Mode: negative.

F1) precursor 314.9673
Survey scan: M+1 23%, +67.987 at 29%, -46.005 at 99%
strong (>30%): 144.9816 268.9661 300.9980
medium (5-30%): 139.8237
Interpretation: Reads as inorganic or metal-containing ion. Confidence 0.65. Eluted at 148 s. Collision energy 40.

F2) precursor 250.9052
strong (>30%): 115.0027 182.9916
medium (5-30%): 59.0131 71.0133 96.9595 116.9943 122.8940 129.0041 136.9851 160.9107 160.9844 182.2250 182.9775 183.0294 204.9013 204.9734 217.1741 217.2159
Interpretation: Formula: undetermined. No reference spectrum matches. The spectrum may be mixed. Eluted at 149 s. Collision energy 40.

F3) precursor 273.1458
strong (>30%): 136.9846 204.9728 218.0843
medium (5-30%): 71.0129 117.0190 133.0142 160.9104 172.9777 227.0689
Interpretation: Formula: undetermined. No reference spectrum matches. The spectrum may be mixed. Eluted at 150 s. Collision energy 40.

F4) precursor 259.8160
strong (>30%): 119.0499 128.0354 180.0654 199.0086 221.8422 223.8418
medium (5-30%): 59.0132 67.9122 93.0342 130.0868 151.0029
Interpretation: Formula: undetermined. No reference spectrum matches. The spectrum may be mixed. Eluted at 150 s. Collision energy 40.

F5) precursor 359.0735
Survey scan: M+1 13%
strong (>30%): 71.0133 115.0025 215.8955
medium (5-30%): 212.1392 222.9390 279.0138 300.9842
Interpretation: Formula: undetermined. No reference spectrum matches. Eluted at 151 s. Collision energy 40.

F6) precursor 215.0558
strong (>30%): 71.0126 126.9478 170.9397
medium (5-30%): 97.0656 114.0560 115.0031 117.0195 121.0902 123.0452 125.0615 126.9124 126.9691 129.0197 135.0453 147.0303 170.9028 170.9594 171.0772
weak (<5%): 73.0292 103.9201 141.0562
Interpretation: Formula: undetermined. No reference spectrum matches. The spectrum may be mixed. Eluted at 151 s. Collision energy 40.

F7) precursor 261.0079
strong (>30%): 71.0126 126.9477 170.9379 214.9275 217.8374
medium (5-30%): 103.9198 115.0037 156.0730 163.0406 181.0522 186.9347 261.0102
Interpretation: Reads as inorganic or metal-containing ion. Confidence 0.80. The spectrum may be mixed. Eluted at 152 s. Collision energy 40.

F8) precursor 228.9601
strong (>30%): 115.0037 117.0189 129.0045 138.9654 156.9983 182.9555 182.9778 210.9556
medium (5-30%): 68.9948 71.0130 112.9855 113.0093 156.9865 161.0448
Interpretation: Reads as inorganic or metal-containing ion. This scan alone may not settle the call. Confidence 0.78. The spectrum may be mixed. Eluted at 152 s. Collision energy 40.

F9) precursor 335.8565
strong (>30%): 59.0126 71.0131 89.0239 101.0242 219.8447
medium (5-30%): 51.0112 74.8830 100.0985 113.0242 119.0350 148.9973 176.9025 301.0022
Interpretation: Formula: undetermined. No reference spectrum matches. The spectrum may be mixed. Eluted at 152 s. Collision energy 40.

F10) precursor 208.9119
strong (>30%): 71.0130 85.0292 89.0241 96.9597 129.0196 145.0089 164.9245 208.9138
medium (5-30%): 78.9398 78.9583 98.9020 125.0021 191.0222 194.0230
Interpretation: Formula: undetermined. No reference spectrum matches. The spectrum may be mixed. Eluted at 153 s. Collision energy 40.

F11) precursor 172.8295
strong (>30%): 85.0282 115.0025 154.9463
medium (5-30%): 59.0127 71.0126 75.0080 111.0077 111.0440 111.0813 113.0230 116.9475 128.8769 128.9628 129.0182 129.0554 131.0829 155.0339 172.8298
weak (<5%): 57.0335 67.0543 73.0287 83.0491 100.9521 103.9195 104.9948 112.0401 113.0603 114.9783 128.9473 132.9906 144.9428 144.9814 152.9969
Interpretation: Formula: undetermined. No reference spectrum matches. The spectrum may be mixed. Eluted at 153 s. Collision energy 40.

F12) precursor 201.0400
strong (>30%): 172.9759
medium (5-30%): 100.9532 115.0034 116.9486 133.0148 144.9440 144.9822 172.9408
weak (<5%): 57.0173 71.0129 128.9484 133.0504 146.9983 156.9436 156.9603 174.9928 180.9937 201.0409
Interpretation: Reads as inorganic or metal-containing ion. Confidence 0.65. The spectrum may be mixed. Eluted at 154 s. Collision energy 40.

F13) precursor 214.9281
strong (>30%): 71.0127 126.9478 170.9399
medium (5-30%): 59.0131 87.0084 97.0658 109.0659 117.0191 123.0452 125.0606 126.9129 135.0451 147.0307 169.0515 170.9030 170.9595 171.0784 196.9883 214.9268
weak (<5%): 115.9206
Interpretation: Formula: undetermined. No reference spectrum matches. The spectrum may be mixed. Eluted at 154 s. Collision energy 40.

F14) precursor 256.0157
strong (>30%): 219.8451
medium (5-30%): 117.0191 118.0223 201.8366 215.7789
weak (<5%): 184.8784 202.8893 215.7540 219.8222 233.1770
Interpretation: Reads as inorganic or metal-containing ion. Confidence 0.80. The spectrum may be mixed. Eluted at 155 s. Collision energy 40.

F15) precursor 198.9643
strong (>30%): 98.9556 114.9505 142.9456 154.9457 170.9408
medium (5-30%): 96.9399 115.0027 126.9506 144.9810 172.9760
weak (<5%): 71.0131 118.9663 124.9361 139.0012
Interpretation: Reads as inorganic or metal-containing ion. Confidence 0.80. The spectrum may be mixed. Eluted at 155 s. Collision energy 40.

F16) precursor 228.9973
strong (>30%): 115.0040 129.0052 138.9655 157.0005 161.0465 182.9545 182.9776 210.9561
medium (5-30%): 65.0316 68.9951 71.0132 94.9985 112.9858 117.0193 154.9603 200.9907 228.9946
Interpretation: Mass differences fit C2H6O to 182.9545. Formula: undetermined. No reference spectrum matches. The spectrum may be mixed. Eluted at 156 s. Collision energy 40.

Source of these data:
Sample origin: Triticum aestivum
Instrument: Thermo Q Exactive HF-X Orbitrap
Strain: Zhoumai 22
Method: negative polarity, C18
Extract: 80% methanol
Material: grain
Run details: cultivar: ZM22; sample source: wheat grains
Study: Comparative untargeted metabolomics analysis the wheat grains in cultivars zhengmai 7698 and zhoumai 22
